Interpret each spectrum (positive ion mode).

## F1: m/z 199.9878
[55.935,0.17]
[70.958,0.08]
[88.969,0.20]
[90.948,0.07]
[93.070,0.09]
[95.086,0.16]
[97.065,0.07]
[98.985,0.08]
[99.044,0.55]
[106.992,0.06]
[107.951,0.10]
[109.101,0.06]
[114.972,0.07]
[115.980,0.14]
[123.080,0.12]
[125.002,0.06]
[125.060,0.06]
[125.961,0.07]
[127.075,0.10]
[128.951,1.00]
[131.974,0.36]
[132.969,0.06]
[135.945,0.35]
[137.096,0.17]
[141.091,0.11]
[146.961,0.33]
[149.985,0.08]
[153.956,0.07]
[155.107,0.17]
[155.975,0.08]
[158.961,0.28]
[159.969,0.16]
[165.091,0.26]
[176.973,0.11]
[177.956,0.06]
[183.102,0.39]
Reads as iron adduct ion (FeC5H8N2O3+). (p = 0.96). It comes off at 1.8 min.

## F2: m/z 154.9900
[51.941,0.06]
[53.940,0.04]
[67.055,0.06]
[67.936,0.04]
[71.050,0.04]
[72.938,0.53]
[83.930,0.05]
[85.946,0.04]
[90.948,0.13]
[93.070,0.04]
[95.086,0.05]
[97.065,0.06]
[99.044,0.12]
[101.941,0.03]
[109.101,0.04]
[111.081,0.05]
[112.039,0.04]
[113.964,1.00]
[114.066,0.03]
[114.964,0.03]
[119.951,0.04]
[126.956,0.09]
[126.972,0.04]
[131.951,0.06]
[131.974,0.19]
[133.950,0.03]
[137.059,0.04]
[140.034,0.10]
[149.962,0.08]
Reads as inorganic or metal-containing ion. (p = 0.80). It comes off at 1.8 min.

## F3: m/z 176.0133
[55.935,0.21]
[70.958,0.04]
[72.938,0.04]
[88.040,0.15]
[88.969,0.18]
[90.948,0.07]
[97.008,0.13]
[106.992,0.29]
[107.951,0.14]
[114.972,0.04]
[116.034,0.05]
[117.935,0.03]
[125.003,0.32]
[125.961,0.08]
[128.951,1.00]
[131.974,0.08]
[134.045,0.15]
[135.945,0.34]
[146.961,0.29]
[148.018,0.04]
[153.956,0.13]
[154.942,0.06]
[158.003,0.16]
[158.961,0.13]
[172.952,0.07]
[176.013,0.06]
Reads as inorganic or metal-containing ion. (p = 0.80). It comes off at 1.8 min.

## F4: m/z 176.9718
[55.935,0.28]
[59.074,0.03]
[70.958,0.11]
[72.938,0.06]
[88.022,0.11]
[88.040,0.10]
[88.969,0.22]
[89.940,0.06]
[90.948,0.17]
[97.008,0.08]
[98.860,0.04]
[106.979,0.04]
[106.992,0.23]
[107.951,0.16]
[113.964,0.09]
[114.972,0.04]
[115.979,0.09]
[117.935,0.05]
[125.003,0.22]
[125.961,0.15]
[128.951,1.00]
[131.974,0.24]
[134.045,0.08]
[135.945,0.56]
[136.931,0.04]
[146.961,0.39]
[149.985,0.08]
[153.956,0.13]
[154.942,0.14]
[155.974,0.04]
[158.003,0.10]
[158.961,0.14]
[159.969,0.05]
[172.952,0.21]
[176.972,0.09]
Reads as inorganic or metal-containing ion. (p = 0.80). It comes off at 1.7 min.

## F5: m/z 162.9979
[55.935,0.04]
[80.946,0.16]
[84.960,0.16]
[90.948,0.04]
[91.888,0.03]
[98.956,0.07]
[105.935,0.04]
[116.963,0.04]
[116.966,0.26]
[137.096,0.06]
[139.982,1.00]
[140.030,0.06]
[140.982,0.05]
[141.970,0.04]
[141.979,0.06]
Reads as inorganic or metal-containing ion. (p = 0.80). It comes off at 1.7 min.

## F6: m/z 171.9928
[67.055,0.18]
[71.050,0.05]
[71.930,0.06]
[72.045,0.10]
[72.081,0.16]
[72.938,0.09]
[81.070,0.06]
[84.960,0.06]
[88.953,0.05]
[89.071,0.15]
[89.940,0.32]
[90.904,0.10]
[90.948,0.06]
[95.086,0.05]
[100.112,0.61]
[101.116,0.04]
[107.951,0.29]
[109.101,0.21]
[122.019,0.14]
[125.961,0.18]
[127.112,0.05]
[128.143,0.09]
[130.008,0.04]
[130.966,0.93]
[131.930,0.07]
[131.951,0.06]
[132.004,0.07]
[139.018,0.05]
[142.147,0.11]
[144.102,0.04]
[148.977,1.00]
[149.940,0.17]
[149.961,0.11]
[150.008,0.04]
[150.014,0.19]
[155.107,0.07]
Reads as inorganic or metal-containing ion. (p = 0.80). It comes off at 1.8 min.

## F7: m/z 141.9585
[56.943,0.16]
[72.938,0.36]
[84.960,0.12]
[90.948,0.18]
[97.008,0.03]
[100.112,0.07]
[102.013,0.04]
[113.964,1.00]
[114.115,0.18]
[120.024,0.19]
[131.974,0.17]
Reads as inorganic or metal-containing ion. (p = 0.80). It comes off at 1.9 min.

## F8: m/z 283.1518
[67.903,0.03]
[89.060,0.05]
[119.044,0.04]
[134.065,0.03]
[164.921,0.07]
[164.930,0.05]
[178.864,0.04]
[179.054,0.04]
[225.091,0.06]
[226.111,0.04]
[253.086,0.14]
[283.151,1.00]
Ion formula probably C13H24NaO5+. A better scan would help confirm this. It comes off at 2.0 min.

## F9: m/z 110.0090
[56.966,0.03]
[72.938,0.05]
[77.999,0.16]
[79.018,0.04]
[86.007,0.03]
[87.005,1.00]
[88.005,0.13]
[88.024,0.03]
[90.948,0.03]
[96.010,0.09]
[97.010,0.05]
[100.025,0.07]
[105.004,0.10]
Reads as magnesium adduct ion (MgC3H4NO2+). (p = 0.94). It comes off at 1.8 min.

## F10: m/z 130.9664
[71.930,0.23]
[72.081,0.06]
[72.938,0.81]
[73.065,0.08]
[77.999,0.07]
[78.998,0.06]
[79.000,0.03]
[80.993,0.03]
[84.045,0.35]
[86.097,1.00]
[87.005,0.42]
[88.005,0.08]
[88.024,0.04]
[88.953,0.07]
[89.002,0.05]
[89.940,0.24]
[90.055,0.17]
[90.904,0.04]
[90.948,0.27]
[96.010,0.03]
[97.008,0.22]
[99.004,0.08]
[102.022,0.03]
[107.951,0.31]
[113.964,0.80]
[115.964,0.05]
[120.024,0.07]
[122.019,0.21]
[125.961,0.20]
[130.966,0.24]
Reads as iron adduct ion (FeC2H5NO2+). (p = 0.97). It comes off at 1.9 min.

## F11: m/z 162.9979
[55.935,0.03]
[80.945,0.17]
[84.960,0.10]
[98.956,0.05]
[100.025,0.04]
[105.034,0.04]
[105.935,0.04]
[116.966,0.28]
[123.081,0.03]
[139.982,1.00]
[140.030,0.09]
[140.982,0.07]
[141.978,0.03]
Reads as inorganic or metal-containing ion. (p = 0.80). It comes off at 1.9 min.

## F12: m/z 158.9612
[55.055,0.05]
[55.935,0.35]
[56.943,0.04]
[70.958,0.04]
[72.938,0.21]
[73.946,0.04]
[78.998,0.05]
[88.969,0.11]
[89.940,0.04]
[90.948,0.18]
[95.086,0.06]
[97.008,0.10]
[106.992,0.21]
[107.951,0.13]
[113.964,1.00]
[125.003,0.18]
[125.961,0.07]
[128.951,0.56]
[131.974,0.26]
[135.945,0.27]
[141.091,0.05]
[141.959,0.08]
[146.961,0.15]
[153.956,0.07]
Reads as inorganic or metal-containing ion. (p = 0.80). It comes off at 1.7 min.

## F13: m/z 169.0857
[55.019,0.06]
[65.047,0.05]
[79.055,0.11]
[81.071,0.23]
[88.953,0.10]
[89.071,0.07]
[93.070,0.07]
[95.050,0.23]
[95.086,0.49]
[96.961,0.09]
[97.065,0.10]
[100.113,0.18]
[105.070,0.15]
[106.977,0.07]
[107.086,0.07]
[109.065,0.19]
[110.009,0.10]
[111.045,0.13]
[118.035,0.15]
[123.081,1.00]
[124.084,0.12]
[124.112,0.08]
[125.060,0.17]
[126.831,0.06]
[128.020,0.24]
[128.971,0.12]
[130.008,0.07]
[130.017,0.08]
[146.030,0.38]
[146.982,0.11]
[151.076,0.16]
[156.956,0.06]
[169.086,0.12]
Ion C9H13O3+, likely [M+H]+ of C9H12O3; structure open. (p = 0.87). It comes off at 1.7 min.
Fragment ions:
  55.019 = C3H3O+
  79.055 = C6H7+ loss of C3H6O3
  81.071 = C6H9+ loss of C3H4O3
  93.070 = C7H9+ loss of C2H4O3
  95.050 = C6H7O+ loss of C3H6O2
  95.086 = C7H11+ loss of C2H2O3
  97.065 = C6H9O+ loss of C3H4O2
  105.070 = C8H9+ loss of CH2O2 + H2O
  107.086 = C8H11+ loss of CH2O3
  109.065 = C7H9O+ loss of C2H4O2
  111.045 = C6H7O2+ loss of C3H6O
  123.081 = C8H11O+ loss of CH2O2
  125.060 = C7H9O2+ loss of C2H4O
  151.076 = C9H11O2+ loss of H2O
  169.086 = C9H13O3+ (precursor)

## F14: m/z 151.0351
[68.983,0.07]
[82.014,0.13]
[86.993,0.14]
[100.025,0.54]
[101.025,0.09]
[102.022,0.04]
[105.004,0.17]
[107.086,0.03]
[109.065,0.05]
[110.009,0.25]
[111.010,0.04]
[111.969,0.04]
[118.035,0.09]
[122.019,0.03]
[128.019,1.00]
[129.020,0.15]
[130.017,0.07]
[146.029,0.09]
Reads as magnesium adduct ion (MgC5H7N2O2+). (p = 0.79). It comes off at 1.9 min.

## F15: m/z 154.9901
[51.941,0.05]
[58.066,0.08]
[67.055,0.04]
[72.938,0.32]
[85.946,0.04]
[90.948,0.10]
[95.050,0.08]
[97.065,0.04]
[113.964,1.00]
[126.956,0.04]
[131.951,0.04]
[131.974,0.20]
Reads as inorganic or metal-containing ion. (p = 0.80). It comes off at 2.0 min.

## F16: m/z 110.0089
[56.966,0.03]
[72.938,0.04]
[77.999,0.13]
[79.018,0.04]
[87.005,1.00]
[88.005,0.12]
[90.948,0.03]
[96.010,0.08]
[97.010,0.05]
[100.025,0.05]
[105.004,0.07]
Reads as magnesium adduct ion (MgC3H4NO2+). (p = 0.94). It comes off at 1.6 min.

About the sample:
Species: Homo sapiens
Mass spectrometer: Q Exactive
Study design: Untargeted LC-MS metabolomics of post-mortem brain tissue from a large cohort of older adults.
Sample: material: brain tissue
Title: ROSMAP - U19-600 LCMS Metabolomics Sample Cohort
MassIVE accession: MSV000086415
